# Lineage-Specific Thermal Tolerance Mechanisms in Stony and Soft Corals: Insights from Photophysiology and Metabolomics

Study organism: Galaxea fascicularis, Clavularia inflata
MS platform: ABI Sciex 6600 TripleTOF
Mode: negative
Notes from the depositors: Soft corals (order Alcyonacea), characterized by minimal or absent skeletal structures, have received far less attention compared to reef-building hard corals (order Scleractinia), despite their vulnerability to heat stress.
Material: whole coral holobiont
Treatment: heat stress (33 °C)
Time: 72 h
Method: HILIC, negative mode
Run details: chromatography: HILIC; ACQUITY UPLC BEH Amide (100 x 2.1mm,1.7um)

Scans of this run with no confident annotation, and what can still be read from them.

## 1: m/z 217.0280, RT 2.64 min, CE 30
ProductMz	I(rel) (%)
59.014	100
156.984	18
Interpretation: Best ion formula, uncertain: C7H9N2O4S-. The spectrum may be mixed.
Peak assignments: 156.984: C5H3NO3S-• | 59.014: C2H3O2-

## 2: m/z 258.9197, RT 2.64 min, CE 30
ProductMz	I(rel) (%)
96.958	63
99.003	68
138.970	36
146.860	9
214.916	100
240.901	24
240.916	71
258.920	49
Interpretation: Likely inorganic or metal-containing ion.

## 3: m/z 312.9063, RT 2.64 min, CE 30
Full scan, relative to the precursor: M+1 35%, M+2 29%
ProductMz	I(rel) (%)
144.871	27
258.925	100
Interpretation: Likely inorganic or metal-containing ion. This scan alone may not settle the call.

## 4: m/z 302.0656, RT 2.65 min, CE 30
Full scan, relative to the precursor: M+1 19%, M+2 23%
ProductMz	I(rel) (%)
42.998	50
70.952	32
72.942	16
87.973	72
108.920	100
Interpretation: Best ion formula, uncertain: C10H13ClN5O4-. Another ion of the same compound would help confirm this. Much of the strong signal is not assigned to this ion.

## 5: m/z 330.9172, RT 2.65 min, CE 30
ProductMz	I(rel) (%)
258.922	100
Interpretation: Likely metal adduct ion.

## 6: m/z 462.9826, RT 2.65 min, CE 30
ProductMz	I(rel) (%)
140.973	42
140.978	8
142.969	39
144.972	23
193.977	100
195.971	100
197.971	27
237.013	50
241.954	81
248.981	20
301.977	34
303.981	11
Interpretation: Likely inorganic or metal-containing ion. This scan alone may not settle the call. The spectrum may be mixed.

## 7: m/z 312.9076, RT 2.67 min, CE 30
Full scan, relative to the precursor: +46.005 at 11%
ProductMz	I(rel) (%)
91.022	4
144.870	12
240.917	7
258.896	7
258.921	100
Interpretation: Likely inorganic or metal-containing ion. This scan alone may not settle the call.

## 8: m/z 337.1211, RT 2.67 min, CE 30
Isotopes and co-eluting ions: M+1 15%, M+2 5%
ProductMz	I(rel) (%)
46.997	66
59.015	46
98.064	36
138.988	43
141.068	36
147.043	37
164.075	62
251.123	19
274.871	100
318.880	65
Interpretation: Best ion formula, uncertain: C16H21N2O4S-. This scan alone may not settle the call.

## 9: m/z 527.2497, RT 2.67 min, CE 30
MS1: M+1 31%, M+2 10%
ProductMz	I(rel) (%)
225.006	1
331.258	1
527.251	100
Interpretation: Lipid SQMG 14:0 (C23H44O11S, [M-H]-); chains and positions are not fixed. This scan alone may not settle the call.
Peak assignments: 527.251: precursor | 225.006: C6H9O7S-

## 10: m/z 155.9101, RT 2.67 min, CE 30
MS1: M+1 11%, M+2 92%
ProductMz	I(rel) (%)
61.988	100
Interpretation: Likely inorganic or metal-containing ion. This scan alone may not settle the call.

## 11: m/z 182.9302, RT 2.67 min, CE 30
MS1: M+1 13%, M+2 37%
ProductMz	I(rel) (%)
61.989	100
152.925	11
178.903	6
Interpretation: Likely inorganic or metal-containing ion. This scan alone may not settle the call.

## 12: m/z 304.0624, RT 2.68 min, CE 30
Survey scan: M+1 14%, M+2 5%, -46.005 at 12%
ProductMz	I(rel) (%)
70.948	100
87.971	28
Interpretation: Likely inorganic or metal-containing ion. This scan alone may not settle the call.

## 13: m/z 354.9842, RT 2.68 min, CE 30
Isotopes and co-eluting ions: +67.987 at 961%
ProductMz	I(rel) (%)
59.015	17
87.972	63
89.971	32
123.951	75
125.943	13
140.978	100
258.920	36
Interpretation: Formula candidates: C7H9N4O9P2- (66% of fragment height).

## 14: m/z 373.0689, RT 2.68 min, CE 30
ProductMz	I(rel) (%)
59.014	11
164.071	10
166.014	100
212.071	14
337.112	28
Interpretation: Formula candidates: C14H17N2O8S- (78% of fragment height). Small ions: 59.014 C2H3O2-.

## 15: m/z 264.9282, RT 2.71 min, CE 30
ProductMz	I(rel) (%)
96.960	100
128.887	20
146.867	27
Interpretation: Likely inorganic or metal-containing ion. The spectrum may be mixed.
